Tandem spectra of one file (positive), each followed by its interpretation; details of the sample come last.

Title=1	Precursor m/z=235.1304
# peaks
83.010 (39) [C2H4NaO2+]; 91.054 (5) [C7H7+];
93.071 (9); 95.086 (4) [C7H11+];
107.087 (11); 135.118 (5);
158.110 (4); 175.110 (100) [C10H16NaO+ loss of C2H4O2];
176.115 (9); 235.131 (37) [C12H20NaO3+ precursor]
//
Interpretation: Ion formula probably C12H20NaO3+. (p = 0.73). RT 4.2 min.

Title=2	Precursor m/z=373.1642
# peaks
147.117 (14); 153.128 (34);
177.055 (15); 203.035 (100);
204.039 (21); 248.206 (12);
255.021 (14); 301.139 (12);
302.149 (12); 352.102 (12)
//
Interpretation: Likely formula C21H24O6 ([M+H]+, ion C21H25O6+). RT 4.3 min.

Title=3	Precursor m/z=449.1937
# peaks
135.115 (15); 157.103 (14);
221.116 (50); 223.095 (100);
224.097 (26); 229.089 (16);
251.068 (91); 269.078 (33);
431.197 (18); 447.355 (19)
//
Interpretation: Ion formula probably C25H30NaO6+. RT 4.5 min.

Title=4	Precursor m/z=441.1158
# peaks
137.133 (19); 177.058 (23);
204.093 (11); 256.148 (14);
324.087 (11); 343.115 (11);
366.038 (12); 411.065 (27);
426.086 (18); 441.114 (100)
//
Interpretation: Composition C21H22NaO9+; not identified further. Another ion of the same compound would help confirm this. RT 4.6 min.

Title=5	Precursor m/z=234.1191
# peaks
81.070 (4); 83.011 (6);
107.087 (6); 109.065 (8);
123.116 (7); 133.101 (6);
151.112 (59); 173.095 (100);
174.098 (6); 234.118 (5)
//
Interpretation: No confident formula. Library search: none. RT 4.9 min.

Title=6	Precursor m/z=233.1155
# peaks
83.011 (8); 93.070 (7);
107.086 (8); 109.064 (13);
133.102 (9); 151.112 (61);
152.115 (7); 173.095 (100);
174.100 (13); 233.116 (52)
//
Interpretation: Losses from the precursor: C2H4O2 to 173.095. Small ions: 107.086 C8H11+, 93.070 C7H9+. No confident formula. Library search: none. RT 4.9 min.

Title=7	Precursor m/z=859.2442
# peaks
109.103 (3); 136.076 (3);
425.085 (13); 427.086 (4);
427.146 (3); 430.658 (3);
440.101 (12); 455.134 (100) [C24H23O9+];
456.136 (22); 473.139 (4) [C31H21O5+]
//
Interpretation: Ion formula probably C42H44NaO18+. This scan alone may not settle the call. (p = 0.59). RT 5.5 min.
Ranked candidates for C21H22O9 [2M+Na]+: 0.09 Gardenin A, COc1cc(-c2cc(=O)c3c(O)c(OC)c(OC)c(OC)c3o2)cc(OC)c1OC | 0.03 Natsudaidain, COc1ccc(-c2oc3c(OC)c(OC)c(OC)c(OC)c3c(=O)c2O)cc1OC | 0.88 something else

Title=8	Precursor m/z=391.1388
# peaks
169.013 (10) [C7H5O5+]; 197.008 (18) [C8H5O6+];
212.034 (9); 227.055 (100) [C10H11O6+];
228.059 (13); 323.150 (26);
349.141 (13); 374.098 (8);
389.125 (45); 391.141 (23) [C20H23O8+ precursor]
//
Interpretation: Ion formula probably C20H23O8+. (p = 0.88). RT 5.5 min.
Ranked candidates for C20H22O8 [M+H]+: 0.15 COc1ccc(C2CC(=O)c3c(O)c(OC)c(OC)c(OC)c3O2)cc1OC | 0.85 something else

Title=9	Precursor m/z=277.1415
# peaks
83.011 (11) [C2H4NaO2+]; 93.070 (6) [C7H9+];
135.116 (5) [C10H15+]; 217.120 (100) [C12H18NaO2+ loss of C2H4O2];
218.125 (9); 226.031 (11);
235.035 (6); 241.055 (7);
250.059 (6); 277.142 (17) [C14H22NaO4+ precursor]
//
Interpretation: Ion formula probably C14H22NaO4+. This scan alone may not settle the call. (p = 0.86). RT 6.0 min.
Ranked candidates for C14H22O4 [M+Na]+: 0.04 CCC1(C)CC(OC(C)=O)C=C(C)C1C(=O)OC | 0.03 [(2E,6E)-8-acetyloxy-3,7-dimethylocta-2,6-dienyl] acetate, CC(=O)OCC=C(C)CCC=C(C)COC(C)=O | 0.03 CC(=O)OCC1C(C)C=CC(C)C1COC(C)=O | 0.90 something else

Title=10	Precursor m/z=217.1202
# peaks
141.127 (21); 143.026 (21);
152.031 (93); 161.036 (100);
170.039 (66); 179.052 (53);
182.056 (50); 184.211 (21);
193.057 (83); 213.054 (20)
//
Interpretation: Ion formula probably C12H18NaO2+. Possibly formed in the source. Much of the strong signal is not assigned to this ion. RT 6.1 min.

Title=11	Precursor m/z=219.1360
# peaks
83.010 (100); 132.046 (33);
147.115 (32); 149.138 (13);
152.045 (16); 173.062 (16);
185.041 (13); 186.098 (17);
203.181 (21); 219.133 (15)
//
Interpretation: Ion formula probably C12H20NaO2+. This scan alone may not settle the call. Much of the strong signal is not assigned to this ion. RT 7.2 min.

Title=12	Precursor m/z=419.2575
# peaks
125.130 (13); 155.009 (18) [C3H8O5P+];
183.042 (100) [C5H12O5P+]; 195.113 (12);
199.110 (11) [C7H20O4P+]; 283.071 (14);
361.098 (12); 376.930 (12);
389.087 (34); 390.096 (13)
//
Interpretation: Ion formula probably C21H40O6P+. This scan alone may not settle the call. (p = 0.56). RT 8.2 min.
Ranked candidates for C21H39O6P [M+H]+: 0.17 CPA(18:1(9Z)/0:0), CCCCCCCCC=CCCCCCCCC(=O)OCC1COP(=O)(O)O1 | 0.07 CPA(18:1(11Z)/0:0), CCCCCCC=CCCCCCCCCCC(=O)OCC1COP(=O)(O)O1 | 0.76 something else

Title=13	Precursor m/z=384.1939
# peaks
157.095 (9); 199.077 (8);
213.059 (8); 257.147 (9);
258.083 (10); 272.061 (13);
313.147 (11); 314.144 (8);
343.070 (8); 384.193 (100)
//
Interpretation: Ion formula probably C24H27NNaO2+. This scan alone may not settle the call. RT 9.5 min.

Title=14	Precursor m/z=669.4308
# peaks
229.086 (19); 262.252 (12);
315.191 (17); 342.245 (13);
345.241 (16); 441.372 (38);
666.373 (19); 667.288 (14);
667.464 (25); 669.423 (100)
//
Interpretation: No confident formula. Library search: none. RT 10.6 min.

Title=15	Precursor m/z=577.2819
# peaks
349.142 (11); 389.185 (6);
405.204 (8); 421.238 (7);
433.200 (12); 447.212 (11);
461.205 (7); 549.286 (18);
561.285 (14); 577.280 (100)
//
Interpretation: Losses from the precursor: CO to 549.286. No confident formula. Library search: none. RT 10.7 min.

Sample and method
Organism: Citrus sinensis
Instrument: maXis 4G
Preparation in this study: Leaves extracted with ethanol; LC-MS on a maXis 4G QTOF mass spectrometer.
Extract: ethanol
Material: leaf
Method: maXis 4G LC-MS
Dataset: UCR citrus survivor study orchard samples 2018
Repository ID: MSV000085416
